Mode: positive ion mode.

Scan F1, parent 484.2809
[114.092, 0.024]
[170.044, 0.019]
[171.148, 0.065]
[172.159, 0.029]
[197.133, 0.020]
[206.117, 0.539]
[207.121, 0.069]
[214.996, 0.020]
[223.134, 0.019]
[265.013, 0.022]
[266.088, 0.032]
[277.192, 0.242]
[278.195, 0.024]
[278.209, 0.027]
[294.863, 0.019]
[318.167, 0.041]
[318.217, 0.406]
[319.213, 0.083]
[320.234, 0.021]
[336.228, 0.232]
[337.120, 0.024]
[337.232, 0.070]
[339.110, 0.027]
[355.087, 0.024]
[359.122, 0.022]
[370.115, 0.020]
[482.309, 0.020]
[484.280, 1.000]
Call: Tentatively CC(=O)NCCCCN(CCCNC(=O)CCc1ccc(O)cc1)C(=O)CCc1ccc(O)cc1 (C27H37N3O5, [M+H]+). Confidence 0.61. It comes off at 3.1 min.
Peaks: 484.280: C27H38N3O5+ precursor | 336.228: C18H30N3O3+ loss of C9H8O2 | 318.217: C18H28N3O2+ loss of C9H10O3 | 278.209: C12H28N3O4+ | 277.192: C16H25N2O2+ | 206.117: C12H16NO2+ | 114.092: C6H12NO+
Ranked candidates for C27H37N3O5 [M+H]+: CC(=O)NCCCCN(CCCNC(=O)CCc1ccc(O)cc1)C(=O)CCc1ccc(O)cc1: 0.61 | none of these: 0.39

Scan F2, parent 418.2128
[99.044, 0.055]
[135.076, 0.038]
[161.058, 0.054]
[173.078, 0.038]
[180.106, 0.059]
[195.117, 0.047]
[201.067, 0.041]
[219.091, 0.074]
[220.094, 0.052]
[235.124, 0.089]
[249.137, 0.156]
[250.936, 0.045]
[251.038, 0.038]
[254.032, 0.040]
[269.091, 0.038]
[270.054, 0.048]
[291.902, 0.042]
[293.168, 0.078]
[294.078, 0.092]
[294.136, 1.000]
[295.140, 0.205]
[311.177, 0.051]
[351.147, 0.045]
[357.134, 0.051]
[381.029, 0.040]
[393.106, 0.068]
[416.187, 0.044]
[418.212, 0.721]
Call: Tentative composition C25H28N3O3+. A better scan would help confirm this. Confidence 0.82. It comes off at 3.4 min.
Peaks: 418.212: C25H28N3O3+ precursor | 351.147: C24H19N2O+ loss of CH9NO2 | 249.137: C17H17N2+ loss of C8H11NO3 | 235.124: C16H15N2+ loss of C9H13NO3 | 219.091: C15H11N2+ loss of C10H17NO3 | 201.067: C11H9N2O2+ | 195.117: C15H15+ | 99.044: C5H7O2+
Ranked candidates: Milveterol, O=CNc1cc(C(O)CNCCc2ccc(NCC(O)c3ccccc3)cc2)ccc1O as [M+H-H2O]+: 0.09 | CCc1cc(C(=O)OOCc2ccccc2)c(C)nc1-c1ccc2c(ccn2C)c1 as [M+NH4]+: 0.03 | none of these: 0.88

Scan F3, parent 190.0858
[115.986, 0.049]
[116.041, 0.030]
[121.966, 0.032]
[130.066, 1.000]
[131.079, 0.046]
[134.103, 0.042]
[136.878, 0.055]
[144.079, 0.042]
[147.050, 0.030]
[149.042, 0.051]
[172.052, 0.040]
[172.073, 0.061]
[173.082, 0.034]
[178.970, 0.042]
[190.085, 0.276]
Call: Likely formula C11H11NO2 ([M+H]+, ion C11H12NO2+). A better scan would help confirm this. Confidence 0.92. It comes off at 3.3 min.
Peaks: 190.085: C11H12NO2+ precursor | 130.066: C9H8N+ loss of C2H4O2
Ranked candidates for C11H11NO2 [M+H]+: Indole-3-propionic acid, O=C(O)CCc1c[nH]c2ccccc12: 0.29 | 2-(1,2-dihydroquinolin-2-yl)acetic acid, O=C(O)CC1C=Cc2ccccc2N1: 0.03 | none of these: 0.68

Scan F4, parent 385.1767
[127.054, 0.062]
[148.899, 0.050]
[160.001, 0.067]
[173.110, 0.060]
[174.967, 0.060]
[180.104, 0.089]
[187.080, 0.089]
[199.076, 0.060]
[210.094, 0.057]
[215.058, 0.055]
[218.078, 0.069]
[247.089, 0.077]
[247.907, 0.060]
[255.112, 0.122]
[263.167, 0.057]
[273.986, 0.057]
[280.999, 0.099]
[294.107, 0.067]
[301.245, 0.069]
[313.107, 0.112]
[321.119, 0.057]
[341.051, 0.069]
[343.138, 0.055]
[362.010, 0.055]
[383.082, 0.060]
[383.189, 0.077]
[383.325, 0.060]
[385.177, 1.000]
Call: Tentative composition C21H25N2O5+. A better scan would help confirm this. It comes off at 3.4 min.

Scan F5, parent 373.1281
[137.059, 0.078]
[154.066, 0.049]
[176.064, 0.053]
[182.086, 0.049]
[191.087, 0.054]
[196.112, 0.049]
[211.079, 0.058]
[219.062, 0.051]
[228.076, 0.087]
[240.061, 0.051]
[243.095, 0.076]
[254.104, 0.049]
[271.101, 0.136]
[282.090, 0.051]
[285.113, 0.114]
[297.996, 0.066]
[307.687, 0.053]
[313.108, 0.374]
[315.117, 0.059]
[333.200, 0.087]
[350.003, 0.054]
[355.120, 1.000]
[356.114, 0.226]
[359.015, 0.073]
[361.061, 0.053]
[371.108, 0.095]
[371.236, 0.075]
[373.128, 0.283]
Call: Tentative composition C20H21O7+. Confidence 0.57. It comes off at 3.2 min.
Peaks: 373.128: C20H21O7+ precursor | 355.120: C20H19O6+ loss of H2O | 313.108: C18H17O5+ loss of C2H4O2 | 285.113: C17H17O4+ loss of C3H4O3 | 191.087: C15H11+ loss of C5H10O7 | 137.059: C8H9O2+

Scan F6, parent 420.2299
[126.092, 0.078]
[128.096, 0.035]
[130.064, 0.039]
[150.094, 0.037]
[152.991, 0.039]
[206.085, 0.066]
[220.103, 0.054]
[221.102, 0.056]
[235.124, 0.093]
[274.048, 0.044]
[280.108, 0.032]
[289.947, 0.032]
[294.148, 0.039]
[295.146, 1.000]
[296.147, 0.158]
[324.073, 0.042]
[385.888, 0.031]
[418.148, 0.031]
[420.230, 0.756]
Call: Tentative composition C25H30N3O3+. Confidence 0.66. It comes off at 3.5 min.
Peaks: 420.230: C25H30N3O3+ precursor | 295.146: C18H19N2O2+ loss of C7H11NO | 235.124: C16H15N2+ loss of C9H15NO3 | 126.092: C7H12NO+

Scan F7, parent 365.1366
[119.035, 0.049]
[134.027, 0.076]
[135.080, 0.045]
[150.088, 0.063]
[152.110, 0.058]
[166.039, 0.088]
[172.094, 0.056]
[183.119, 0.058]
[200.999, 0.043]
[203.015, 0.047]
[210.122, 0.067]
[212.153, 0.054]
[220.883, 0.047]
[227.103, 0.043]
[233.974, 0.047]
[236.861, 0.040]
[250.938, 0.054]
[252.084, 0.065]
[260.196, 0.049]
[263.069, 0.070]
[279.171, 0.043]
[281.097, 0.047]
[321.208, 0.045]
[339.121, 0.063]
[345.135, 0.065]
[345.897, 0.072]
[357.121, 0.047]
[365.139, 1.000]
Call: Tentative composition C20H22NaO5+. This ion alone may not settle the call. It comes off at 3.1 min.

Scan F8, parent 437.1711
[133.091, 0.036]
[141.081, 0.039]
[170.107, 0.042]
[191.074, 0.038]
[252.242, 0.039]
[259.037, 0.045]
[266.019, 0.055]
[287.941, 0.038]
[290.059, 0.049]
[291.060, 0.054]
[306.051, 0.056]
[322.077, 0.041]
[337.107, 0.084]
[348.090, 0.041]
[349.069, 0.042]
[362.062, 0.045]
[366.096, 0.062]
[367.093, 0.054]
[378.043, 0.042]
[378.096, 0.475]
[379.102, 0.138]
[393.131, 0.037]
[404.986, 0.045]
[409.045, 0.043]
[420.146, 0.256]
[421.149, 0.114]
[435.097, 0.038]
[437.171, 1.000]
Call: Tentative composition C24H25N2O6+. A better scan would help confirm this. Confidence 0.69. It comes off at 3.2 min.
Peaks: 437.171: C24H25N2O6+ precursor | 420.146: C24H22NO6+ loss of NH3 | 393.131: C23H21O6+ loss of CH4N2 | 378.096: C21H16NO6+ loss of C3H9N | 367.093: C19H15N2O6+ loss of C5H10 | 366.096: C20H16NO6+ loss of C4H9N | 349.069: C20H13O6+ loss of C4H12N2 | 337.107: C20H17O5+ loss of C4H8N2O | 291.060: C13H11N2O6+ loss of C11H14

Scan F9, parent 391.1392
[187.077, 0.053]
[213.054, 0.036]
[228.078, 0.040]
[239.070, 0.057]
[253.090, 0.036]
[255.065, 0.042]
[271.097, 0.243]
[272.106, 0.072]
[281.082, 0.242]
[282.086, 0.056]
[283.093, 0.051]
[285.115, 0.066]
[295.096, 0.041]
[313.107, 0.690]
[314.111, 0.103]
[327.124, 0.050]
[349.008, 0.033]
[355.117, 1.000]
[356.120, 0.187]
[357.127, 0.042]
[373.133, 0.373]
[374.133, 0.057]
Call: Likely formula C20H22O8 ([M+H]+, ion C20H23O8+). Confidence 0.84. It comes off at 3.2 min.
Peaks: 355.117: C20H19O6+ loss of 2 H2O | 327.124: C19H19O5+ loss of CH2O2 + H2O | 313.107: C18H17O5+ loss of C2H6O3 | 295.096: C18H15O4+ loss of C2H8O4 | 281.082: C17H13O4+ loss of C3H10O4 | 271.097: C16H15O4+ loss of C4H8O4 | 255.065: C15H11O4+ loss of C5H12O4 | 239.070: C15H11O3+ loss of C5H12O5
Ranked candidates for C20H22O8 [M+H]+: COc1cc(CCC(=O)O)cc(-c2cc(CCC(=O)O)cc(OC)c2O)c1O: 0.30 | COc1ccc(-c2c(CCC(=O)O)cc(OC)c(OC)c2OC)c(C(=O)O)c1: 0.04 | none of these: 0.66

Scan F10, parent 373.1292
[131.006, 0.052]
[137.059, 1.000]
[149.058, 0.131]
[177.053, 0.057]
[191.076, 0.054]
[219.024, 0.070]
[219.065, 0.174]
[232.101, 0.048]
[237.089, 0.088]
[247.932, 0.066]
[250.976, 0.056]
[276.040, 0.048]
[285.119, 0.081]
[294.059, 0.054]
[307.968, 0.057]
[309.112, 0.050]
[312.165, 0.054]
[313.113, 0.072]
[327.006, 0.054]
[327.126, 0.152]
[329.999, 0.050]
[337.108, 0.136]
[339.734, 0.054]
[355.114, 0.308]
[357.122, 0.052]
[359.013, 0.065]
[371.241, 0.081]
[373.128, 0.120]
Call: Likely formula C20H20O7 ([M+H]+, ion C20H21O7+). Confidence 0.82. It comes off at 3.2 min.
Peaks: 373.128: C20H21O7+ precursor | 337.108: C20H17O5+ loss of 2 H2O | 309.112: C19H17O4+ loss of CH2O2 + H2O | 237.089: C16H13O2+ loss of C4H8O5 | 219.065: C12H11O4+ loss of C8H10O3 | 137.059: C8H9O2+
Ranked candidates for C20H20O7 [M+H]+: COc1cc(O)cc(C2OC(=O)C3C(c4cc(O)cc(OC)c4)OCC23)c1: 0.15 | COc1cc(C2OC(=O)C3C(c4ccc(O)c(OC)c4)OCC23)ccc1O: 0.10 | none of these: 0.75

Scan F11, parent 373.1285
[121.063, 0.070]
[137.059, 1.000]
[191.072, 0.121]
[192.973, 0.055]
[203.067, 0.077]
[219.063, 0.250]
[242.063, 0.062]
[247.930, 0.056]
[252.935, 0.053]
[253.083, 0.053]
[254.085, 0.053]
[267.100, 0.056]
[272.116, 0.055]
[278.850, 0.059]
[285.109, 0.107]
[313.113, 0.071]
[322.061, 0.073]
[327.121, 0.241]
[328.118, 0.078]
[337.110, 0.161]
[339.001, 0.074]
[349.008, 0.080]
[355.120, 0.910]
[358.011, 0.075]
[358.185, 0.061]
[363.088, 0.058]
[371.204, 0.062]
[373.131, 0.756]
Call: Tentative composition C20H21O7+. A better scan would help confirm this. Confidence 0.83. It comes off at 3.2 min.
Peaks: 373.131: C20H21O7+ precursor | 355.120: C20H19O6+ loss of H2O | 337.110: C20H17O5+ loss of 2 H2O | 327.121: C19H19O5+ loss of CH2O2 | 267.100: C17H15O3+ loss of C3H6O4 | 191.072: C11H11O3+ loss of C9H10O4 | 137.059: C8H9O2+
Ranked candidates for C20H20O7 [M+H]+: COc1cc(O)cc(C2OC(=O)C3C(c4cc(O)cc(OC)c4)OCC23)c1: 0.11 | COc1cc(CC2C(=O)OCC2c2cc(OC)c3c(c2)OCO3)ccc1O: 0.06 | COc1cc(CC2C(=O)OCC2C(=O)c2ccc(O)c(OC)c2)ccc1O: 0.05 | none of these: 0.78

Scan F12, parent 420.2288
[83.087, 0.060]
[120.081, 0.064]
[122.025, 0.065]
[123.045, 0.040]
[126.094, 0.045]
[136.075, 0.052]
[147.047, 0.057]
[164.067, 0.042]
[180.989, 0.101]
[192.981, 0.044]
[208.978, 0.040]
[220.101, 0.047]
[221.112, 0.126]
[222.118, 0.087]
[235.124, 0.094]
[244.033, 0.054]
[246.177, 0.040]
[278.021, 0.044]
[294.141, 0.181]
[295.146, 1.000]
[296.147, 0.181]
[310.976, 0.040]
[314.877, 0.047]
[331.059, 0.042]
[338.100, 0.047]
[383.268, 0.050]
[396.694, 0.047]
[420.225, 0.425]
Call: Likely formula C25H29N3O3 ([M+H]+, ion C25H30N3O3+). Confidence 0.77. It comes off at 3.5 min.
Peaks: 420.225: C25H30N3O3+ precursor | 235.124: C16H15N2+ loss of C9H15NO3 | 136.075: C8H10NO+ | 123.045: C7H7O2+ | 120.081: C8H10N+

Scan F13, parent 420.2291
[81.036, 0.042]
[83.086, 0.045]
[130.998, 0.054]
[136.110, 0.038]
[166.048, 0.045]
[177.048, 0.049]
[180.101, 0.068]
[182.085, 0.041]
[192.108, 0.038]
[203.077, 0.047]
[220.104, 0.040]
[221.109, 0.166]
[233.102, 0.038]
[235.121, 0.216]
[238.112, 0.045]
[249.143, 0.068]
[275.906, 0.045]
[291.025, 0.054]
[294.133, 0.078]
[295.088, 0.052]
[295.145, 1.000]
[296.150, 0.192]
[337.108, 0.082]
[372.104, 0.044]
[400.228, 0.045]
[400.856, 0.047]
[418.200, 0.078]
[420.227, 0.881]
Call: Likely formula C25H29N3O3 ([M+H]+, ion C25H30N3O3+). Confidence 0.86. It comes off at 3.5 min.
Peaks: 420.227: C25H30N3O3+ precursor | 295.145: C18H19N2O2+ loss of C7H11NO | 180.101: C10H14NO2+ | 83.086: C6H11+
Ranked candidates for C25H29N3O3 [M+H]+: CC(C)N(CCCCOCC(=O)O)c1cnc(-c2ccccc2)c(-c2ccccc2)n1: 0.07 | COc1ccc(-c2ccc(C3C(C#N)N(C(=O)NC4CCCCC4)C3CO)cc2)cc1: 0.03 | none of these: 0.90

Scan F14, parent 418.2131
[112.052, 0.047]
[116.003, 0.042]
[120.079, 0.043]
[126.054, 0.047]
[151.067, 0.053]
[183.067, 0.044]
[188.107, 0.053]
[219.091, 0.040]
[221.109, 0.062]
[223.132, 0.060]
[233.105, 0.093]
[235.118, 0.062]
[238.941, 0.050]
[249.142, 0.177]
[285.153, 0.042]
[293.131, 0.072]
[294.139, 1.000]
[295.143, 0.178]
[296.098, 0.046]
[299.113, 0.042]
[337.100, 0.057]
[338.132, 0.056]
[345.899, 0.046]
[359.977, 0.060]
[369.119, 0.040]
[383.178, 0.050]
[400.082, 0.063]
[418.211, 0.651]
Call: Tentative composition C25H28N3O3+. Confidence 0.68. It comes off at 3.4 min.
Peaks: 418.211: C25H28N3O3+ precursor | 383.178: C25H23N2O2+ loss of H2O + NH3 | 293.131: C23H17+ loss of C2H11N3O3 | 223.132: C13H19O3+ loss of C12H9N3 | 221.109: C15H13N2+ loss of C10H15NO3 | 219.091: C15H11N2+ loss of C10H17NO3 | 188.107: C12H14NO+ | 126.054: C6H8NO2+
Ranked candidates: Milveterol, O=CNc1cc(C(O)CNCCc2ccc(NCC(O)c3ccccc3)cc2)ccc1O as [M+H-H2O]+: 0.07 | CCc1cc(C(=O)OOCc2ccccc2)c(C)nc1-c1ccc2c(ccn2C)c1 as [M+NH4]+: 0.04 | none of these: 0.89

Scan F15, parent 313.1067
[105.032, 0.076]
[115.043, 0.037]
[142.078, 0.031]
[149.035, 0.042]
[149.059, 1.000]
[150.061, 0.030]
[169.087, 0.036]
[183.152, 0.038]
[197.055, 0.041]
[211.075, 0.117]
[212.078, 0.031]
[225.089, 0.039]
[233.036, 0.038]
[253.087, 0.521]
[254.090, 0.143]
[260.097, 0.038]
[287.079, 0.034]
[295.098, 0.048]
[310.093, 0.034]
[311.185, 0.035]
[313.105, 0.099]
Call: Likely formula C18H16O5 ([M+H]+, ion C18H17O5+). Confidence 0.82. It comes off at 3.5 min.
Peaks: 313.105: C18H17O5+ precursor | 295.098: C18H15O4+ loss of H2O | 253.087: C16H13O3+ loss of C2H4O2 | 211.075: C14H11O2+ loss of C4H6O3 | 149.059: C9H9O2+ loss of C9H8O3 | 105.032: C7H5O+

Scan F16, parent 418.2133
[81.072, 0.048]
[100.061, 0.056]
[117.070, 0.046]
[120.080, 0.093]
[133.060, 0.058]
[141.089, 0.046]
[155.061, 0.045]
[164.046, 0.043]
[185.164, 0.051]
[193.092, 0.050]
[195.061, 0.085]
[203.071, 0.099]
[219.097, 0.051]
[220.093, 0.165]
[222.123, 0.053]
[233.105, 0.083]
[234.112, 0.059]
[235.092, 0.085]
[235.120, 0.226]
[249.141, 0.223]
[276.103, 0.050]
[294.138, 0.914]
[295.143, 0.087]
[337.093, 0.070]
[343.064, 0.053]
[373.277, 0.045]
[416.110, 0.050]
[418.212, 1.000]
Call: Tentative composition C25H28N3O3+. A better scan would help confirm this. Confidence 0.81. It comes off at 3.4 min.
Peaks: 418.212: C25H28N3O3+ precursor | 276.103: C18H14NO2+ loss of C7H14N2O | 234.112: C13H16NO3+ loss of C12H12N2 | 222.123: C11H16N3O2+ loss of C14H12O | 203.071: C12H11O3+ | 164.046: C7H6N3O2+ | 155.061: C10H7N2+ | 133.060: C4H9N2O3+ | 120.080: C8H10N+ | 117.070: C9H9+
Ranked candidates: Milveterol, O=CNc1cc(C(O)CNCCc2ccc(NCC(O)c3ccccc3)cc2)ccc1O as [M+H-H2O]+: 0.09 | CCc1cc(C(=O)OOCc2ccccc2)c(C)nc1-c1ccc2c(ccn2C)c1 as [M+NH4]+: 0.03 | none of these: 0.88

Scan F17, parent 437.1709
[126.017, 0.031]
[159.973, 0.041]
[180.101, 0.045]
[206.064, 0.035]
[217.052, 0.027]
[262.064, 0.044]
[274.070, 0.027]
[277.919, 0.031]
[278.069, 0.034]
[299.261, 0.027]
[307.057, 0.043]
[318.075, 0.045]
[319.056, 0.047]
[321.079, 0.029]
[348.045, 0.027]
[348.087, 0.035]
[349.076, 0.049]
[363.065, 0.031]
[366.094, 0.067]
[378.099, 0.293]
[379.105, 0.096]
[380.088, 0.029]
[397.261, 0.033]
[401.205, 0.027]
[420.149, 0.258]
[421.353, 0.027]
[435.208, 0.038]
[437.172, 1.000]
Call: Tentative composition C24H25N2O6+. A better scan would help confirm this. It comes off at 3.2 min.

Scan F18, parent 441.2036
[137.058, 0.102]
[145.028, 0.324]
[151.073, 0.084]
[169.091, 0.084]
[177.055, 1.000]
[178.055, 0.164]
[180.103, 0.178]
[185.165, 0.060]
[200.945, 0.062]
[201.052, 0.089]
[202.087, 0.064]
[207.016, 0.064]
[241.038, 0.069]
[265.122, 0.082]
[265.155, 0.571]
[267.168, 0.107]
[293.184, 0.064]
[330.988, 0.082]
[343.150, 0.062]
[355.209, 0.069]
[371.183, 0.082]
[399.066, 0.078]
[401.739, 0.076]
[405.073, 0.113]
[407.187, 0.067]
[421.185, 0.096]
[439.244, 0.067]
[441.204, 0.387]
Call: Likely Diferuloyl putrescine, COc1cc(C=CC(=O)NCCCCNC(=O)C=Cc2ccc(O)c(OC)c2)ccc1O or a close isomer (C24H28N2O6, [M+H]+). Likely class: Cinnamic acids and derivatives. Confidence 0.75. It comes off at 3.5 min.
Peaks: 441.204: C24H29N2O6+ precursor | 371.183: C22H27O5+ loss of C2H2N2O | 293.184: C16H25N2O3+ loss of C8H4O3 | 265.155: C14H21N2O3+ loss of C10H8O3 | 265.122: C18H17O2+ loss of C6H12N2O4 | 202.087: C12H12NO2+ | 201.052: C7H9N2O5+ | 185.165: C10H21N2O+ | 180.103: C10H14NO2+ | 177.055: C10H9O3+ | 145.028: C9H5O2+
Ranked candidates for C24H28N2O6 [M+H]+: Diferuloyl putrescine, COc1cc(C=CC(=O)NCCCCNC(=O)C=Cc2ccc(O)c(OC)c2)ccc1O: 0.43 | COc1ccc(C=CC(=O)NCCCCNC(=O)C=Cc2ccc(OC)c(O)c2)cc1O: 0.09 | COc1cc(C=CC(=O)N(CCCCN)C(=O)C=Cc2ccc(O)c(OC)c2)ccc1O: 0.04 | none of these: 0.44

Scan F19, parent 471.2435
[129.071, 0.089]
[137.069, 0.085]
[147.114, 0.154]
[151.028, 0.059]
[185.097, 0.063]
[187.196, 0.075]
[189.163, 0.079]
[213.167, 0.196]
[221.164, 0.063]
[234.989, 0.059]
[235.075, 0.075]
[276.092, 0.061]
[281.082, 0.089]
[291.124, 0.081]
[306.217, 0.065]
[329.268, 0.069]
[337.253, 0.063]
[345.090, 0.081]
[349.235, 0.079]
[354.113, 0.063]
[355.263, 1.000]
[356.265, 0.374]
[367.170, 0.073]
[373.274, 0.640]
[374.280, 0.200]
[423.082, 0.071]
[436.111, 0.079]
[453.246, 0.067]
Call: The ion is C24H39O7S+. A better scan would help confirm this. Some main peaks are unassigned, so the spectrum may be mixed. It comes off at 3.0 min.

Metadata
Organism: Homo sapiens
Acquired on: impact
Study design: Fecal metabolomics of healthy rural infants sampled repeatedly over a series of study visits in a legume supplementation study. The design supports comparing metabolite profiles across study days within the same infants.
Sample: time: day 24; clinical group: healthy; extract: ethanol-water (9:1); material: feces; method: C18 reverse phase, ESI positive, Maxis Impact HD
Dataset: Malawi Legume Study
Tags: Stool, metabolomics
